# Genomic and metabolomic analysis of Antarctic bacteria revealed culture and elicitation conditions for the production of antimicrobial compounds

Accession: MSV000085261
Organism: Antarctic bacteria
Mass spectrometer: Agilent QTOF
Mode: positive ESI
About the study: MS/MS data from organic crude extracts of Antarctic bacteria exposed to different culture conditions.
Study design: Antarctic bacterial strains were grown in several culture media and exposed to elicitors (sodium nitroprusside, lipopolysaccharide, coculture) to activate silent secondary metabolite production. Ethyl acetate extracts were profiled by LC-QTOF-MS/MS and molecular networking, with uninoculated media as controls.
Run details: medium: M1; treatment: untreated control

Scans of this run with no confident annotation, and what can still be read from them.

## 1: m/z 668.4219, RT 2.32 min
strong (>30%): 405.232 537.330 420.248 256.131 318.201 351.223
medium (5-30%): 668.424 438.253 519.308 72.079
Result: Ion C33H58N5O9+, likely [M+H]+ of C33H57N5O9; structure open.
Peak assignments: m/z 668.424 C33H58N5O9+ (precursor) | m/z 519.308 C28H43N2O7+ | m/z 438.253 C17H36N5O8+ | m/z 405.232 C17H33N4O7+ | m/z 351.223 C14H31N4O6+ | m/z 318.201 C14H28N3O5+ | m/z 256.131 C16H18NO2+
Chance of each structure for C33H57N5O9 [M+H]+: Stephensiolide F, CCCCCCC=CCCCC(=O)NC1C(=O)NC(CO)C(=O)NC(CO)C(=O)NC(C(C)C)C(=O)NC(C(C)CC)C(=O)OC1C 0.39 | other 0.61

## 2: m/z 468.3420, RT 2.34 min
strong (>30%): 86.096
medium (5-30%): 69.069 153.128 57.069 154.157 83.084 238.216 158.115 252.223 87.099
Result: Ion formula C25H46N3O5+; adduct and structure open. This scan alone may not settle the call.
Peak assignments: m/z 238.216 C15H28NO+ | m/z 154.157 C10H20N+ | m/z 153.128 C10H17O+ | m/z 86.096 C5H12N+ | m/z 83.084 C6H11+ | m/z 69.069 C5H9+ | m/z 57.069 C4H9+

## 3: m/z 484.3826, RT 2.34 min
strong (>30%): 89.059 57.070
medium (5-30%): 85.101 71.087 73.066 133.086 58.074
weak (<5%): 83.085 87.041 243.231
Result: [M+NH4]+ of C24H50O8; a weak lead is CCCCCCCCCCOCCOCCOCCOCCOCCOCCOCCO or something close to it. Likely class: Organooxygen compounds.
Peak assignments: m/z 133.086 C6H13O3+ | m/z 89.059 C4H9O2+ | m/z 85.101 C6H13+ | m/z 83.085 C6H11+ | m/z 73.066 C4H9O+ | m/z 71.087 C5H11+ | m/z 57.070 C4H9+
Chance of each structure for C24H50O8 [M+NH4]+: CCCCCCCCCCOCCOCCOCCOCCOCCOCCOCCO 0.67 | other 0.33

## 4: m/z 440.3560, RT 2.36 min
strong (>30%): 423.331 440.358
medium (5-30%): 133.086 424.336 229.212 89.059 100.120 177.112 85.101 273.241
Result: [M+NH4]+ of C22H46O7; a weak lead is CCCCCCCCCCOCCOCCOCCOCCOCCOCCO or something close to it.
Peak assignments: m/z 440.358 C22H50NO7+ (precursor) | m/z 423.331 C22H47O7+ loss of NH3 | m/z 177.112 C8H17O4+ | m/z 133.086 C6H13O3+ | m/z 89.059 C4H9O2+ | m/z 85.101 C6H13+
Chance of each structure for C22H46O7 [M+NH4]+: CCCCCCCCCCOCCOCCOCCOCCOCCOCCO 0.56 | CC(C)CCCCCCCOCCOCCOCCOCCOCCOCCO 0.05 | CCCCCC(CCC)COCCOCCOCCOCCOCCOCCO 0.03 | other 0.36

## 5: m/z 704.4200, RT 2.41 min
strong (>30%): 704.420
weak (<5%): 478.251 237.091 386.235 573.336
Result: Ion formula probably C34H59N5NaO9+. Another ion of the same compound would help confirm this.
Peak assignments: m/z 704.420 C34H59N5NaO9+ (precursor) | m/z 237.091 C16H13O2+

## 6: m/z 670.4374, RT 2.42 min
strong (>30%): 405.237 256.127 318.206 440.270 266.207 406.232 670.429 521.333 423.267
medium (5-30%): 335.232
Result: Ion C33H60N5O9+, likely [M+H]+ of C33H59N5O9; structure open.
Peak assignments: m/z 670.429 C33H60N5O9+ (precursor) | m/z 423.267 C19H39N2O8+ | m/z 335.232 C19H31N2O3+ | m/z 318.206 C19H28NO3+ | m/z 266.207 C11H28N3O4+ | m/z 256.127 C11H18N3O4+
Chance of each structure for C33H59N5O9 [M+H]+: Stephensiolide I, CCCCCCCCCCCC(=O)NC1C(=O)NC(CO)C(=O)NC(CO)C(=O)NC(C(C)C)C(=O)NC(C(C)CC)C(=O)OC1C 0.39 | other 0.61

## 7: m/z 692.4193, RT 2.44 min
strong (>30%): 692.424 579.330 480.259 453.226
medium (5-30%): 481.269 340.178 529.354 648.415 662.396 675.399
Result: Ion C33H59N5NaO9+, likely [M+Na]+ of C33H59N5O9; structure open. This scan alone may not settle the call.
Chance of each structure for C33H59N5O9 [M+Na]+: Stephensiolide I, CCCCCCCCCCCC(=O)NC1C(=O)NC(CO)C(=O)NC(CO)C(=O)NC(C(C)C)C(=O)NC(C(C)CC)C(=O)OC1C 0.37 | other 0.63

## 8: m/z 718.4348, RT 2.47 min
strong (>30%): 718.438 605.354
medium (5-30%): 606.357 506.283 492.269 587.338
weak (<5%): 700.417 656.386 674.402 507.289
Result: Ion formula probably C35H61N5NaO9+. Another ion of the same compound would help confirm this.
Peak assignments: m/z 718.438 C35H61N5NaO9+ (precursor) | m/z 700.417 C35H59N5NaO8+ loss of H2O | m/z 656.386 C34H55N3NaO8+ loss of CH6N2O

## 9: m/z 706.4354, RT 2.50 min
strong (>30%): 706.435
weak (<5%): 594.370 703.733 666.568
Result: Ion formula C34H61N5NaO9+; adduct and structure open. This scan alone may not settle the call.

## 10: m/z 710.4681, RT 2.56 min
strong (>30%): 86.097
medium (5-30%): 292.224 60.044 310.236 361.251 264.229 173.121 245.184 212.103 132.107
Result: Small ions: 86.097 C5H12N+, 60.044 C2H6NO+. Often a marker: 86.097 (leucine or isoleucine immonium); isomers are possible. No confident formula. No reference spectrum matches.

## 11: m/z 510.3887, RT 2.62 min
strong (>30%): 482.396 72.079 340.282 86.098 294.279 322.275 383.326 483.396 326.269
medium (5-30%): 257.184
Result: Neutral losses: CO to 482.396. Small ions: 72.079 C4H10N+. Candidate ion formulas, none certain: C28H52N3O5+, score 0.09. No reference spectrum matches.

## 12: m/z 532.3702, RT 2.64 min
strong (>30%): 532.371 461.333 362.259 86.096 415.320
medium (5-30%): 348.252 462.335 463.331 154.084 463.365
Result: Small ions: 86.096 C5H12N+. Often a marker: 86.096 (leucine or isoleucine immonium); isomers are possible. No confident formula. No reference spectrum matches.

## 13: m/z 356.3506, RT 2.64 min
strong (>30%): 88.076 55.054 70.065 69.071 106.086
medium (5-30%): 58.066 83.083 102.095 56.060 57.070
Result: [M+H]+ of C22H45NO2; a weak lead is n-oleyldiethanolamine, CCCCCCCCC=CCCCCCCCCN(CCO)CCO or something close to it.
Peak assignments: m/z 106.086 C4H12NO2+ | m/z 88.076 C4H10NO+ | m/z 70.065 C4H8N+ | m/z 69.071 C5H9+ | m/z 58.066 C3H8N+ | m/z 57.070 C4H9+ | m/z 55.054 C4H7+
Chance of each structure for C22H45NO2 [M+H]+: n-oleyldiethanolamine, CCCCCCCCC=CCCCCCCCCN(CCO)CCO 0.69 | other 0.31

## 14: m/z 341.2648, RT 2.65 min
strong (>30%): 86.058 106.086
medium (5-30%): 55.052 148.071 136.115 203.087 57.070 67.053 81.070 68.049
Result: Ion formula C18H38NaO4+; adduct and structure open. Another ion of the same compound would help confirm this.

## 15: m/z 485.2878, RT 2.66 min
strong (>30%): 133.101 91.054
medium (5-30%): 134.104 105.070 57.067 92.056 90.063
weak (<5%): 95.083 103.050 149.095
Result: [M+H]+ of C29H40O6, probably CCCc1ccc(C2OC(C(O)CO)C3OC(c4ccc(CCC)cc4)OC(CCC)C3O2)cc1.
Peak assignments: m/z 133.101 C10H13+ | m/z 105.070 C8H9+ | m/z 91.054 C7H7+ benzyl/tropylium
Chance of each structure for C29H40O6 [M+H]+: CCCc1ccc(C2OC(C(O)CO)C3OC(c4ccc(CCC)cc4)OC(CCC)C3O2)cc1 0.83 | other 0.17

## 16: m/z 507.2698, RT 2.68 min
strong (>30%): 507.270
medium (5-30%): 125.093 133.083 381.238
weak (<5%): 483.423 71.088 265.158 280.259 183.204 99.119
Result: Ion formula probably C29H40NaO6+. This scan alone may not settle the call.

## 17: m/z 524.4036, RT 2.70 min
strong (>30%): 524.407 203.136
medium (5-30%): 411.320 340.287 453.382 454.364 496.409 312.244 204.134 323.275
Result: Ion formula probably C29H54N3O5+. This scan alone may not settle the call.
Peak assignments: m/z 524.407 C29H54N3O5+ (precursor) | m/z 496.409 C28H54N3O4+ loss of CO | m/z 454.364 C25H48N3O4+ loss of C4H6O | m/z 204.134 C8H18N3O3+ | m/z 203.136 C9H19N2O3+

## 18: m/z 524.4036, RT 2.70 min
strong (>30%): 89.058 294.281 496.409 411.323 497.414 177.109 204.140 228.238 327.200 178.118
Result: Ion formula probably C29H54N3O5+. This scan alone may not settle the call.
Peak assignments: m/z 496.409 C28H54N3O4+ loss of CO | m/z 294.281 C19H36NO+ | m/z 204.140 C13H18NO+ | m/z 178.118 C6H16N3O3+

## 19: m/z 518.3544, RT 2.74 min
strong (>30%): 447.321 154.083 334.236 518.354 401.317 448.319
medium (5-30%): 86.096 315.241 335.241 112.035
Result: Small ions: 86.096 C5H12N+. Often a marker: 86.096 (leucine or isoleucine immonium); isomers are possible. No confident formula. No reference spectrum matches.

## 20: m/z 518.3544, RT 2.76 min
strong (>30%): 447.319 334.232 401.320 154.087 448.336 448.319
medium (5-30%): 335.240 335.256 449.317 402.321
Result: Candidate ion formulas, none certain: C25H54NNaO6P+, score 0.11. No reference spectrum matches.

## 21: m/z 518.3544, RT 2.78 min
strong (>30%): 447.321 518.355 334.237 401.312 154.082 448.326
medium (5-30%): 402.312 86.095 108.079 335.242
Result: Small ions: 86.095 C5H12N+. Often a marker: 86.095 (leucine or isoleucine immonium); isomers are possible. No confident formula. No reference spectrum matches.

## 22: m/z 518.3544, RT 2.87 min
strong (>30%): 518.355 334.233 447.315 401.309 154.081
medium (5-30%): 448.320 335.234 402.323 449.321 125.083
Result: No confident formula. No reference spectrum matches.

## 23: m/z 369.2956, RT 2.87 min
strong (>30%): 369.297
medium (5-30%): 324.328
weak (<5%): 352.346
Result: Likely siloxane background ion. This scan alone may not settle the call.

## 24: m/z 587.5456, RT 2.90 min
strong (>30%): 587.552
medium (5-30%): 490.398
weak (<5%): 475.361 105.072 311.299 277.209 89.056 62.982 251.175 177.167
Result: Ion formula C36H72N2NaO2+; adduct and structure open. Another ion of the same compound would help confirm this.

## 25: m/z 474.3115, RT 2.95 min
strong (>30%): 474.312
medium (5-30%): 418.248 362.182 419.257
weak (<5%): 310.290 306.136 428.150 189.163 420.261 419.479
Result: Ion formula probably C28H45NO3P+.
Peak assignments: m/z 474.312 C28H45NO3P+ (precursor) | m/z 418.248 C24H37NO3P+ loss of C4H8 | m/z 189.163 C14H21+
Chance of each structure for C28H44NO3P [M+H]+: CC(C)(C)c1ccc(OP(N)(=O)Oc2ccc(C(C)(C)C)cc2C(C)(C)C)c(C(C)(C)C)c1 (in silico) 0.13 | other 0.87

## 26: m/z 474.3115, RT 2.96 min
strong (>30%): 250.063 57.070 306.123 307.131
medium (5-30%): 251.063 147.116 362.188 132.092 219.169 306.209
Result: Ion C28H45NO3P+, likely [M+H]+ of C28H44NO3P; structure open.
Peak assignments: m/z 362.188 C20H29NO3P+ | m/z 306.123 C16H21NO3P+ | m/z 147.116 C11H15+ | m/z 57.070 C4H9+
Chance of each structure for C28H44NO3P [M+H]+: CC(C)(C)c1ccc(OP(N)(=O)Oc2ccc(C(C)(C)C)cc2C(C)(C)C)c(C(C)(C)C)c1 (in silico) 0.18 | other 0.82

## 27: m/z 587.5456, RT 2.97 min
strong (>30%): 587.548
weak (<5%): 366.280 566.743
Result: Ion formula C36H72N2NaO2+; adduct and structure open. Another ion of the same compound would help confirm this.

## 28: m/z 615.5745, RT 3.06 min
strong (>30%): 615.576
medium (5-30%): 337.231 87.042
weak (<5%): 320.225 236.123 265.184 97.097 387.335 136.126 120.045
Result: Small ions: 87.042 C4H7O2+. No confident formula. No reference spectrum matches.

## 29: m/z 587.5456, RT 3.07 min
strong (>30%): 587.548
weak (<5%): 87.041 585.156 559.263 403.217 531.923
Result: Ion formula C36H72N2NaO2+; adduct and structure open. Another ion of the same compound would help confirm this.

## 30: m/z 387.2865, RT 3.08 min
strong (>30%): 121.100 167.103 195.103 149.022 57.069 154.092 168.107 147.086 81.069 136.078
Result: Small ions: 57.069 C4H9+. No confident formula. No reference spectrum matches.

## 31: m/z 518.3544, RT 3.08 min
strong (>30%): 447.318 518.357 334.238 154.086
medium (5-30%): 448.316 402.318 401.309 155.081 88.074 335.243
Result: Small ions: 88.074 C4H10NO+. No confident formula. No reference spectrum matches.

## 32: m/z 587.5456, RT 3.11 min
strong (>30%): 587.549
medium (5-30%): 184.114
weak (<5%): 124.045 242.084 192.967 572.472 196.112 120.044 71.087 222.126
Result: Ion formula C36H72N2NaO2+; adduct and structure open. Another ion of the same compound would help confirm this.

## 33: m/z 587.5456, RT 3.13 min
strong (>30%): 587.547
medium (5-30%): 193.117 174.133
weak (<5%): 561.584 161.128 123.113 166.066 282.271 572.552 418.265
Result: Ion formula C36H72N2NaO2+; adduct and structure open. Another ion of the same compound would help confirm this.

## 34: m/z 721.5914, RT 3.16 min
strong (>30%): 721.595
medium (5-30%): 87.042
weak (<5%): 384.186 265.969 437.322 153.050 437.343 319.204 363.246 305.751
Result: Small ions: 87.042 C4H7O2+. No confident formula. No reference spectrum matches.
